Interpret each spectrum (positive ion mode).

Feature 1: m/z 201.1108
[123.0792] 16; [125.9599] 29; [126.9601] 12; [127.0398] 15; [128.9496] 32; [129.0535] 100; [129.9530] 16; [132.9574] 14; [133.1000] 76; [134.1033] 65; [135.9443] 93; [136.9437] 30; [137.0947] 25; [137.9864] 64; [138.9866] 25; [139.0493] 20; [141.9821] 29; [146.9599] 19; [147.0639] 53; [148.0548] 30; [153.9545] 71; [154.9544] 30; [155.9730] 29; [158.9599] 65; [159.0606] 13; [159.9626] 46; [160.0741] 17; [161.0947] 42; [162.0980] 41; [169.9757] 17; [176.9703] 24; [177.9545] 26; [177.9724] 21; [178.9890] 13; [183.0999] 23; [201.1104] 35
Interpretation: Ion C10H17O4+, likely [M+H]+ of C10H16O4; structure open. Some main peaks are unassigned, so the spectrum may be mixed. tR 4.1 min.

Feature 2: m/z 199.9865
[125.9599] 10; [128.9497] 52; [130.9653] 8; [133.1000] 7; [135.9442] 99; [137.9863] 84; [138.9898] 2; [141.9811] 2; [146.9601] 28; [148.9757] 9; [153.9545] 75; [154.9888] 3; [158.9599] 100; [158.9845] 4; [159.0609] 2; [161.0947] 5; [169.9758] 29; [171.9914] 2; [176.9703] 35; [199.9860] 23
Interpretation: Reads as inorganic or metal-containing ion. tR 4.2 min.

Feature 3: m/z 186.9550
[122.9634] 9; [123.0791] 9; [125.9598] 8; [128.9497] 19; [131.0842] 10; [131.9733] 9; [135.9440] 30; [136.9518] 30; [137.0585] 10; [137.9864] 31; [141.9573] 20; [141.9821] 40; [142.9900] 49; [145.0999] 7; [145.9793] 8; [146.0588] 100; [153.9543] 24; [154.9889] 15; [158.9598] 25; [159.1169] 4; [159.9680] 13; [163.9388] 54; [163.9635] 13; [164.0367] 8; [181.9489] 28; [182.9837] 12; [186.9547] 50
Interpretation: Reads as inorganic or metal-containing ion. tR 4.4 min.

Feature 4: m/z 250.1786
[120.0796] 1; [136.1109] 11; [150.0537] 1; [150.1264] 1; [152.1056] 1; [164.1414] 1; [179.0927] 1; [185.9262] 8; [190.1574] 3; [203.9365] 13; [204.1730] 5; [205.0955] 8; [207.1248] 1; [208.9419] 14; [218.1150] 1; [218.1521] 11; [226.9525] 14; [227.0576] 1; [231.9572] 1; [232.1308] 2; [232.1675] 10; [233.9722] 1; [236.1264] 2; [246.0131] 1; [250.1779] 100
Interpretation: Best ion formula, uncertain: C15H24NO2+. tR 4.6 min.

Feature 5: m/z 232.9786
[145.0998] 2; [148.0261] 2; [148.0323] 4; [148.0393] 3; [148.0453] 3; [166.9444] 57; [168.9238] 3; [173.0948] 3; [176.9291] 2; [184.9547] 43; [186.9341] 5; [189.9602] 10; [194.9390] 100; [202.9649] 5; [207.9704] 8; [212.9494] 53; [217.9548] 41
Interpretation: Reads as inorganic or metal-containing ion. tR 4.6 min.

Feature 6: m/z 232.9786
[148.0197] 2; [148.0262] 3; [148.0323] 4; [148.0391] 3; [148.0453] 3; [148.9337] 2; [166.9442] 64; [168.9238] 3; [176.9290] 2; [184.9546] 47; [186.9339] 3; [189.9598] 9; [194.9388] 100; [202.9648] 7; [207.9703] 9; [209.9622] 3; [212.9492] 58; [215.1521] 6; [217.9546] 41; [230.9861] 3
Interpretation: Reads as inorganic or metal-containing ion. tR 4.2 min.

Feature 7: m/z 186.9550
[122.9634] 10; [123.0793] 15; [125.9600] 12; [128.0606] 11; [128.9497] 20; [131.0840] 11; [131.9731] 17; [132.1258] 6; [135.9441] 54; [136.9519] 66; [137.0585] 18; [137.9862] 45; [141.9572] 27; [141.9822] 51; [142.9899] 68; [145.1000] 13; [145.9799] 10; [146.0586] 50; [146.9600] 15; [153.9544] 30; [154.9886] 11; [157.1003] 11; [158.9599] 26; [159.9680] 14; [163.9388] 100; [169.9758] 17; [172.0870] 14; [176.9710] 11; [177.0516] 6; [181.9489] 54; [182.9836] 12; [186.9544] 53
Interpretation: Reads as inorganic or metal-containing ion. tR 4.3 min.

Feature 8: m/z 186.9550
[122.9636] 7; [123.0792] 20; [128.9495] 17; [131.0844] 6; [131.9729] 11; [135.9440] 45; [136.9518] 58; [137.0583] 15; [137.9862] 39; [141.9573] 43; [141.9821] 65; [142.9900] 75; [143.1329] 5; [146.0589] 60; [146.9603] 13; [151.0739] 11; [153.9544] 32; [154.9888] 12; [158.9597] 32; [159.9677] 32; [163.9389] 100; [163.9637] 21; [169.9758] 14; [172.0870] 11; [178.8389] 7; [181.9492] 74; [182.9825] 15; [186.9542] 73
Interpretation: Reads as inorganic or metal-containing ion. tR 4.2 min.

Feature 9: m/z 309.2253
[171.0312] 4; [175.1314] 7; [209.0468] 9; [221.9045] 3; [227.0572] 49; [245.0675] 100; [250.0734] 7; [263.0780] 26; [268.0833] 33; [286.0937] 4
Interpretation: Best ion formula, uncertain: C15H33O6+. This ion alone may not settle the call. Some main peaks are unassigned, so the spectrum may be mixed. tR 4.5 min.

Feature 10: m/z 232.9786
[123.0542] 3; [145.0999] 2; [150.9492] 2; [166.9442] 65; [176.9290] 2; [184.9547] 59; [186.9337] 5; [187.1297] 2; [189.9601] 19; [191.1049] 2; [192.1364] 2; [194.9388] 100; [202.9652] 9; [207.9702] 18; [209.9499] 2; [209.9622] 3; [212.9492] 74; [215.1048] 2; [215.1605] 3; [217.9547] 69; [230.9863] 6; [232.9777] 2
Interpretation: Reads as inorganic or metal-containing ion. tR 4.5 min.

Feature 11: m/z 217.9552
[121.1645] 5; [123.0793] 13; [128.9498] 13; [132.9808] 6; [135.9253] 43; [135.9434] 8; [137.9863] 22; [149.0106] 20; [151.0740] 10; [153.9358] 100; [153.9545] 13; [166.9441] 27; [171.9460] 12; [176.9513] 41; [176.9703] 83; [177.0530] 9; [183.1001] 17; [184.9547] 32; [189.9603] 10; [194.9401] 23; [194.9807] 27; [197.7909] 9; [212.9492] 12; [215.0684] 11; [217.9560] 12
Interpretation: Reads as inorganic or metal-containing ion. tR 4.6 min.

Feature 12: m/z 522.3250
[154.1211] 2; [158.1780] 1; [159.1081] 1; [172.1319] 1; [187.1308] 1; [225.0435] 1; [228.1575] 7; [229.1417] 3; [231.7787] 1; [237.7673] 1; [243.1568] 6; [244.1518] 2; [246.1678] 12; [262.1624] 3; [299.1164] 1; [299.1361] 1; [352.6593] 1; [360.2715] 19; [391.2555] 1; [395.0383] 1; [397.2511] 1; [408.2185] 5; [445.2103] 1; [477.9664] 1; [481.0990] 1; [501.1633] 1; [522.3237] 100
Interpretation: Ranked ion formulas (unconfirmed): C25H48NO10+ 0.21. Precursor loses C6H10O5 to 360.2715. Small ions: 172.1319 C9H18NO2+, 154.1211 C9H16NO+. tR 4.6 min.

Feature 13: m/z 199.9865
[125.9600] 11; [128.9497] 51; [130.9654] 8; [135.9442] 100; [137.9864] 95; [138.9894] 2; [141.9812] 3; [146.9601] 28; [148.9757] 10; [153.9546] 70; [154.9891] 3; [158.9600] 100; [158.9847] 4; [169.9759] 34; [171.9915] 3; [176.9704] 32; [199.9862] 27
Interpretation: Reads as inorganic or metal-containing ion. tR 4.6 min.

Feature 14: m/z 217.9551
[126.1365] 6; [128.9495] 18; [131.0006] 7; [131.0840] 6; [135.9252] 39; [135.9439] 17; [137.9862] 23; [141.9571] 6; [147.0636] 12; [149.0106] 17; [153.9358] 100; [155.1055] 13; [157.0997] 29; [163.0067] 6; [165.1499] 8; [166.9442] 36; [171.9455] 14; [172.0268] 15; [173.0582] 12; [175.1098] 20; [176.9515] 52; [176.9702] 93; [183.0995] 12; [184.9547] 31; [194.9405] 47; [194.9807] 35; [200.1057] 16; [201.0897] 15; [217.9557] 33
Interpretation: Reads as inorganic or metal-containing ion. tR 4.2 min.

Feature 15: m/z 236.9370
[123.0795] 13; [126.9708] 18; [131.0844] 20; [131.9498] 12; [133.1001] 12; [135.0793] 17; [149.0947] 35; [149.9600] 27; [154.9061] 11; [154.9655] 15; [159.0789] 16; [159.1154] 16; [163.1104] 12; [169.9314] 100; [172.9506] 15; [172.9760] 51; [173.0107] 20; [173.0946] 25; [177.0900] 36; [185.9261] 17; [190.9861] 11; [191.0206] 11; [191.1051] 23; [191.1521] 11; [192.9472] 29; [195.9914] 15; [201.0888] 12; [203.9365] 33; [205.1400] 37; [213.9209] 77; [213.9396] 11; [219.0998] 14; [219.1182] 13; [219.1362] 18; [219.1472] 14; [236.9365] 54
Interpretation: Reads as inorganic or metal-containing ion. tR 4.3 min.

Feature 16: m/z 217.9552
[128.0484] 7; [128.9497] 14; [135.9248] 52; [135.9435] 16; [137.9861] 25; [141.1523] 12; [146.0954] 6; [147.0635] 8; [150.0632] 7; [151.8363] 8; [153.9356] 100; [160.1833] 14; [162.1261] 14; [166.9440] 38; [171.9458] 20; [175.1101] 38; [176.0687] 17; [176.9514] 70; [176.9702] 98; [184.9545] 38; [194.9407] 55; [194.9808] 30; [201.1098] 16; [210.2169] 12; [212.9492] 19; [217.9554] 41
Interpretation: Reads as inorganic or metal-containing ion. tR 4.1 min.

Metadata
Listed for the study as a whole: Synechococcus, environmental samples
MS platform: Orbitrap Fusion
Study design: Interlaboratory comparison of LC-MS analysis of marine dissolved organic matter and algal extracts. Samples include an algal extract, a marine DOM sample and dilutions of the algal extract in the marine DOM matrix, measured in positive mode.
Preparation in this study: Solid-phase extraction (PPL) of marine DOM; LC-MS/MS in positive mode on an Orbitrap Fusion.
This injection: material: algal extract; method: positive mode MS2, Orbitrap Fusion
Title: DOM Interlab-LCMS 2021 - lab20
